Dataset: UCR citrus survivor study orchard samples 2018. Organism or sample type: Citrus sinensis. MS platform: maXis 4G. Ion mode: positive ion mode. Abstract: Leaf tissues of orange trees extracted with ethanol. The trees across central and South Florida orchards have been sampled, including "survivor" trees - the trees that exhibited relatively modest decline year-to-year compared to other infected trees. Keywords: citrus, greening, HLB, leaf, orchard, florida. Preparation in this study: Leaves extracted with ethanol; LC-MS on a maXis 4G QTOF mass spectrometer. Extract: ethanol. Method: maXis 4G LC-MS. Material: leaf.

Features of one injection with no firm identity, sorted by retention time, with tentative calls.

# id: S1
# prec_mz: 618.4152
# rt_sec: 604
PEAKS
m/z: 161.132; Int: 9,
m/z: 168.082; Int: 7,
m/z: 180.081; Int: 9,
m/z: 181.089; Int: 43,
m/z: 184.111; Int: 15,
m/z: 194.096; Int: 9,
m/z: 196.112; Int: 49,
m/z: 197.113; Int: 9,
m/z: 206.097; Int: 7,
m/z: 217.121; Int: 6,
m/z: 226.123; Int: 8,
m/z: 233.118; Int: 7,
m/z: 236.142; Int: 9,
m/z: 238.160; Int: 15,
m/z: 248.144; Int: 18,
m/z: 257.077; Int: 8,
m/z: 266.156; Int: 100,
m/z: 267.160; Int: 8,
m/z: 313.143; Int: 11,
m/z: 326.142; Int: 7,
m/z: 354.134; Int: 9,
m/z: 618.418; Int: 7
By mass alone: 161.132 C12H17+.

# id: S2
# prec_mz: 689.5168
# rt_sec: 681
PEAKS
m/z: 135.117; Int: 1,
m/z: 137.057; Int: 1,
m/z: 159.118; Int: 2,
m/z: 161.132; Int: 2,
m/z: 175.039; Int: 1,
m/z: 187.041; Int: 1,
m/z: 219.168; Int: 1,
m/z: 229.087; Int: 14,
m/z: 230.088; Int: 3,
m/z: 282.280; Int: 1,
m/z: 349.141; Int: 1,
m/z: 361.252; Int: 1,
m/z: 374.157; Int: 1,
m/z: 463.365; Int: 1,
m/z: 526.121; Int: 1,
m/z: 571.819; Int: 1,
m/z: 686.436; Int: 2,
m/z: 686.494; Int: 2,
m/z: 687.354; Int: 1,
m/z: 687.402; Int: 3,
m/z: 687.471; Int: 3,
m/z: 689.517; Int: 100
By mass alone: 161.132 C12H17+, 159.118 C12H15+, 135.117 C10H15+.

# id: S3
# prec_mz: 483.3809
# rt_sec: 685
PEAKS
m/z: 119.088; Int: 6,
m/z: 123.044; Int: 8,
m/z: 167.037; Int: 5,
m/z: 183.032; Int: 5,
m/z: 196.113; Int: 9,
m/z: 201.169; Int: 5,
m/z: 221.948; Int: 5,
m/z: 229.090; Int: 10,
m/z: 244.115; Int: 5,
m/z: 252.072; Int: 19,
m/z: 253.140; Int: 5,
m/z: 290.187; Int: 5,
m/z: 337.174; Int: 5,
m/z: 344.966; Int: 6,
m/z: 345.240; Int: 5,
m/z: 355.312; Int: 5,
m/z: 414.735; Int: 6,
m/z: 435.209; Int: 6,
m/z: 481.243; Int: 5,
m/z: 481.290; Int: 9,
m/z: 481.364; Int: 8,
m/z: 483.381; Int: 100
By mass alone: 123.044 C7H7O2+.

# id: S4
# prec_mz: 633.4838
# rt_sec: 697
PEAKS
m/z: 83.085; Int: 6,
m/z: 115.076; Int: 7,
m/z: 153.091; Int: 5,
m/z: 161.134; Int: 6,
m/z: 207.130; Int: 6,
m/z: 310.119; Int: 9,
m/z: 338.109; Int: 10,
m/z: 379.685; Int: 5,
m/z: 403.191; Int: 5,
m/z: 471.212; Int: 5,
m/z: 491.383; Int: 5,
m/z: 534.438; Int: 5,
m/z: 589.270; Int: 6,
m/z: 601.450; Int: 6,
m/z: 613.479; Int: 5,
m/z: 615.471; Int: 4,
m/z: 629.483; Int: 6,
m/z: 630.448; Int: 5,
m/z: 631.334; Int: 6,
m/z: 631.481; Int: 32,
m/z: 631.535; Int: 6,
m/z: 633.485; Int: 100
Mass differences fit H2O to 615.471, HF to 613.479. By mass alone: 115.076 C6H11O2+.

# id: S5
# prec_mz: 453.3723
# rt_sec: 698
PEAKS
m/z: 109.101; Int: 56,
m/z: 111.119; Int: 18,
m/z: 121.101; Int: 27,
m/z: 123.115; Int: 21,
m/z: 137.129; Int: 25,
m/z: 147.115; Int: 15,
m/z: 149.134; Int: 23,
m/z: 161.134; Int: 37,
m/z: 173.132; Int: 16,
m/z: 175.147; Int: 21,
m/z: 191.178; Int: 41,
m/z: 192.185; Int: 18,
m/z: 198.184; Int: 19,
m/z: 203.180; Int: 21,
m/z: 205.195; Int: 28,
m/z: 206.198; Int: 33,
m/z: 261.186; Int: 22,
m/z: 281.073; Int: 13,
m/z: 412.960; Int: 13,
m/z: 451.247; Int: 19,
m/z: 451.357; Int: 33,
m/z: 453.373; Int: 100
Tentative composition C31H49O2+.

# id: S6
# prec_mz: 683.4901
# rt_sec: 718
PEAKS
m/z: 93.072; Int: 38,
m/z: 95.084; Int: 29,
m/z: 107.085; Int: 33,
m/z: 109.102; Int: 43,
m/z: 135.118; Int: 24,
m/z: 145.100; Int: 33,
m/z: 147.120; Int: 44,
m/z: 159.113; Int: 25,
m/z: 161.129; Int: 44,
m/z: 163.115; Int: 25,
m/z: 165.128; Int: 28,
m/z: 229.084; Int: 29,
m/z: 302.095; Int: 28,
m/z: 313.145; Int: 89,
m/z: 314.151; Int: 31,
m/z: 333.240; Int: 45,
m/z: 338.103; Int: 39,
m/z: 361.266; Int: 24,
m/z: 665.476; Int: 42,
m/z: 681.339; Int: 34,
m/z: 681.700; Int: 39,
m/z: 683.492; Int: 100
By mass alone: 165.128 C11H17O+, 161.129 C7H17N2O2+, 159.113 C7H15N2O2+, 107.085 C8H11+.

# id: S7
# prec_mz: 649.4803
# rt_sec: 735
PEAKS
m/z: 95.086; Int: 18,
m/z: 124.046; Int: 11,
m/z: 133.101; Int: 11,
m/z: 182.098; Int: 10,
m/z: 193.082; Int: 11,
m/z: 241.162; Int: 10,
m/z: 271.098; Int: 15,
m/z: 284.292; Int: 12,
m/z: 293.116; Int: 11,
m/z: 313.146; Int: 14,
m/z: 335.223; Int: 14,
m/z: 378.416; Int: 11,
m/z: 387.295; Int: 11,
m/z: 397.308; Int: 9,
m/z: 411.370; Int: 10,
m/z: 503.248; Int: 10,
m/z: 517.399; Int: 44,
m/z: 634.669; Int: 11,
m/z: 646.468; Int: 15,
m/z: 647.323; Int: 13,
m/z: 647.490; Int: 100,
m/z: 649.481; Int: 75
By mass alone: 133.101 C10H13+.

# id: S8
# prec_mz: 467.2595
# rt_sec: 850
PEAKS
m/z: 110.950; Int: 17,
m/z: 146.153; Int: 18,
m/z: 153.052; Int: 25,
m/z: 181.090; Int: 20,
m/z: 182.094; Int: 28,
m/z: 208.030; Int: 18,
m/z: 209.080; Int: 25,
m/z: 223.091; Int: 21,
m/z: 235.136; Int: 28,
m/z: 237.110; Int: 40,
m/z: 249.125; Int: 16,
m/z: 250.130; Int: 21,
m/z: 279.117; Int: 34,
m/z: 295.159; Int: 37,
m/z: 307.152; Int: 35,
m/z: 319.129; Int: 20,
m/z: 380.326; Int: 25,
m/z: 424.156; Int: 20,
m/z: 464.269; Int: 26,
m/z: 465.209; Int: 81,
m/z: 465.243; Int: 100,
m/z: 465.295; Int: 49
Not annotated.

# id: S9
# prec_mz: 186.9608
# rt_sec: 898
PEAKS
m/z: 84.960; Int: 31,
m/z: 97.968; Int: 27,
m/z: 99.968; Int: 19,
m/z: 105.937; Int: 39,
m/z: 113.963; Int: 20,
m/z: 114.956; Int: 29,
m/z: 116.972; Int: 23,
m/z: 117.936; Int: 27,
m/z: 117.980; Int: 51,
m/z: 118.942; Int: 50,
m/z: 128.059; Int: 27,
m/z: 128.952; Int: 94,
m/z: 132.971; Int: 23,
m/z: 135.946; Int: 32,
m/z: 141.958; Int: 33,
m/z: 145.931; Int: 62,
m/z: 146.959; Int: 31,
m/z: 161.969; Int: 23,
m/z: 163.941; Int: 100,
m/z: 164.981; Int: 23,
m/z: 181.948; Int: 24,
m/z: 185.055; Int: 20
Reads as inorganic or metal-containing ion.

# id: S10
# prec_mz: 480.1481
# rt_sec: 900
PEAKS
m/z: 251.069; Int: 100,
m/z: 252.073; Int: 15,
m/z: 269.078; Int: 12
No annotation.
